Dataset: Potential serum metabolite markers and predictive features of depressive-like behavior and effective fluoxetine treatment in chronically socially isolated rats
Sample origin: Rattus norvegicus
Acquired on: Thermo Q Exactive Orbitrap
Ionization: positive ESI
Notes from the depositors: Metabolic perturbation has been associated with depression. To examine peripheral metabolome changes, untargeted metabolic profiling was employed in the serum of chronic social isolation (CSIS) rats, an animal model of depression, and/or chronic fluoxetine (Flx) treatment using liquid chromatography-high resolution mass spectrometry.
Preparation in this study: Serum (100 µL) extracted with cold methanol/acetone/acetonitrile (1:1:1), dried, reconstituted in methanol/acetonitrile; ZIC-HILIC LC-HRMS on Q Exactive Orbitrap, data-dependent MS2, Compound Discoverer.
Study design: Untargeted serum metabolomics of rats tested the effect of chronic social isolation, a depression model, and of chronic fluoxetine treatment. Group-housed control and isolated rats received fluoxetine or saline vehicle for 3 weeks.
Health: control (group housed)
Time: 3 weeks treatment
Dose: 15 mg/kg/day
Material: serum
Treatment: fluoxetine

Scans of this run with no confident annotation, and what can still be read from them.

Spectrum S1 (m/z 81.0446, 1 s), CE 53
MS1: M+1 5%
strong (>30%): 54.0343 [C3H4N+ loss of HCN] 81.0450 [precursor]
medium (5-30%): 53.9978
Call: Ion C4H5N2+, likely [M+H]+ of C4H4N2; structure open. (p = 0.88).
Candidates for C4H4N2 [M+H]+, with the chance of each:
Pyrimidine, c1cncnc1 (29%)
Pyridazine, c1ccnnc1 (7%)
Pyrazine, c1cnccn1 (7%)
other (57%)

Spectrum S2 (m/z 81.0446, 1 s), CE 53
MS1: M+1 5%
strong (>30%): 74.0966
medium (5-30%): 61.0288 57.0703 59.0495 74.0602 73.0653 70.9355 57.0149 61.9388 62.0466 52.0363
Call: Composition C4H5N2+; not identified further. This scan alone may not settle the call. Much of the strong signal is not assigned to this ion.

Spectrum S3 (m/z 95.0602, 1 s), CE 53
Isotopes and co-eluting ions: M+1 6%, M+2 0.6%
strong (>30%): 54.0343 [C3H4N+ loss of C2H3N]
Call: Composition C5H7N2+; not identified further. (p = 1.00)

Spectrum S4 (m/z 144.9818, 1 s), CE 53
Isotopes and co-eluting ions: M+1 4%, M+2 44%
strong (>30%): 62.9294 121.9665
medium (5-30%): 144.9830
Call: Reads as inorganic or metal-containing ion. (p = 0.80)

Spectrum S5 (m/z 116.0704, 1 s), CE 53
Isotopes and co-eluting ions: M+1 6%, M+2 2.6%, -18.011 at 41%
strong (>30%): 70.0654 [C4H8N+ loss of CH2O2] 71.0130 [C3H3O2+ loss of C2H7N]
medium (5-30%): 88.0395 [C3H6NO2+ loss of C2H4] 116.0710 [precursor]
weak (<5%): 68.0503 [C4H6N+ loss of CH4O2]
Call: Ion C5H10NO2+, likely [M+H]+ of C5H9NO2; structure open. Likely class: Carboxylic acids and derivatives. (p = 0.88).
Candidates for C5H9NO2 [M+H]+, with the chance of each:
Proline, O=C(O)C1CCCN1 (41%)
other (59%)

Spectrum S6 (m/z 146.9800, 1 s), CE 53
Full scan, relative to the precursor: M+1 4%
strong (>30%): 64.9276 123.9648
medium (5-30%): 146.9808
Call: Reads as inorganic or metal-containing ion. (p = 0.65)

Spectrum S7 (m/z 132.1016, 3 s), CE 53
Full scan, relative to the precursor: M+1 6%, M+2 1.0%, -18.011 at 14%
strong (>30%): 86.0967 [C5H12N+ loss of CH2O2]
medium (5-30%): 117.9775 61.4203 68.1886 67.1989 59.1537
Call: Composition C6H14NO2+; not identified further. Likely class: Carboxylic acids and derivatives. This scan alone may not settle the call. (p = 0.98).
Candidates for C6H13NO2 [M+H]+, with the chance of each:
Leucine, CC(C)CC(N)C(=O)O (13%)
Isoleucine, CCC(C)C(N)C(=O)O (9%)
Norleucine, CCCCC(N)C(=O)O (3%)
other (75%)

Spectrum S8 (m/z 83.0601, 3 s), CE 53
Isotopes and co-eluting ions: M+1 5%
strong (>30%): 56.0499 [C3H6N+ loss of HCN] 79.1457
medium (5-30%): 52.0985 77.0378
Call: Composition C4H7N2+; not identified further. This scan alone may not settle the call. (p = 0.98).
Candidates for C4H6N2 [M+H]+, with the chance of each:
Fomepizole, Cc1cn[nH]c1 (19%)
1-Methylimidazole, Cn1ccnc1 (4%)
other (77%)

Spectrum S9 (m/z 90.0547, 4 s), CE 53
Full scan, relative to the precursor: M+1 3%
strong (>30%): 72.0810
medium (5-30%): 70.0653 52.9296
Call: Composition C3H8NO2+; not identified further. Much of the strong signal is not assigned to this ion.

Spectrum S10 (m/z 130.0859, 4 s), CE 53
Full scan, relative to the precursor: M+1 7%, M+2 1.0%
strong (>30%): 84.0812 [C5H10N+ loss of CH2O2] 74.0967 [C4H12N+ loss of C2O2] 71.0129 [C3H3O2+ loss of C3H9N] 85.0399 83.1168 64.9752
Call: Ion C6H12NO2+, likely [M+H]+ of C6H11NO2; structure open. Likely class: Carboxylic acids and derivatives. (p = 0.76).
Candidates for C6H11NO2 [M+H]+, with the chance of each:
cycloleucine, NC1(C(=O)O)CCCC1 (13%)
other (87%)

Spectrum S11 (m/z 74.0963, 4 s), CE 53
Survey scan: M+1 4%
strong (>30%): 74.0966 [precursor]
medium (5-30%): 58.0656 [C3H8N+ loss of CH4] 59.0734 71.0525
weak (<5%): 67.6838 54.2099 60.5209
Call: Composition C4H12N+; not identified further. Likely class: Organonitrogen compounds. (p = 0.99).
Candidates, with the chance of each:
Tetramethylammonium, C[N+](C)(C)C as [M]+ (30%)
N,N-Dimethylethylamine, CCN(C)C as [M+H]+ (29%)
other (41%)

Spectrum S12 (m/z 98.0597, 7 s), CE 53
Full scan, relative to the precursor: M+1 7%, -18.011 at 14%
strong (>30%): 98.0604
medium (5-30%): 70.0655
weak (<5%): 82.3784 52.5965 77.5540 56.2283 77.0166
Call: Composition C5H8NO+; not identified further. This scan alone may not settle the call.

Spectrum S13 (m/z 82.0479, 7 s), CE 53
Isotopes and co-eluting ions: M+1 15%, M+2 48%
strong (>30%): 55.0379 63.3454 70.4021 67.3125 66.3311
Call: Composition C4H5N2+; not identified further. The selected precursor is its M+1 isotope peak.

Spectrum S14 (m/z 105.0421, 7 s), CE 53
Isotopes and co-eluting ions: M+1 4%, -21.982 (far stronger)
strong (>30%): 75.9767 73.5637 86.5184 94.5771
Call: Composition C4H6N2Na+; not identified further. Another ion of the same compound would help confirm this. Much of the strong signal is not assigned to this ion.

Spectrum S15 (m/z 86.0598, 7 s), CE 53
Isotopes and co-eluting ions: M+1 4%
strong (>30%): 86.0602 [precursor] 71.0731 58.0655 [C3H8N+ loss of CO]
medium (5-30%): 56.0499 [C3H6N+ loss of CH2O]
Call: Ion C4H8NO+, likely [M+H]+ of C4H7NO; structure open. (p = 0.88).
Candidates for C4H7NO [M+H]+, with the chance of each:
2-Pyrrolidinone, OC1=NCCC1 (13%)
1-(aziridin-1-yl)ethanone, CC(=O)N1CC1 (4%)
other (83%)

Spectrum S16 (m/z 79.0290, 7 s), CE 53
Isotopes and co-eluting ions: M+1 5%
strong (>30%): 52.0187 [C3H2N+ loss of HCN]
medium (5-30%): 71.2126 53.3565 70.6267
Call: Ion C4H3N2+, likely [M+H]+ of C4H2N2; structure open. This scan alone may not settle the call. (p = 0.79)

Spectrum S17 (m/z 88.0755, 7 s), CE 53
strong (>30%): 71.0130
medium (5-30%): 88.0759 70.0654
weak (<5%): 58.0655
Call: Composition C4H10NO+; not identified further. Much of the strong signal is not assigned to this ion. The spectrum may be mixed.

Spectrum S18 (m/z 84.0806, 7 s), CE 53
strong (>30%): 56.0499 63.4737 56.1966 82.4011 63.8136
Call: Composition C5H10N+; not identified further. This scan alone may not settle the call. The spectrum may be mixed.

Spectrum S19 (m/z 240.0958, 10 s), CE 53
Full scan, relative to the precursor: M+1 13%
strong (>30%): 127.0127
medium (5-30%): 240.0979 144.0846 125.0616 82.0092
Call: Composition C13H17ClNO+; not identified further. The selected precursor is its M+2 isotope peak.
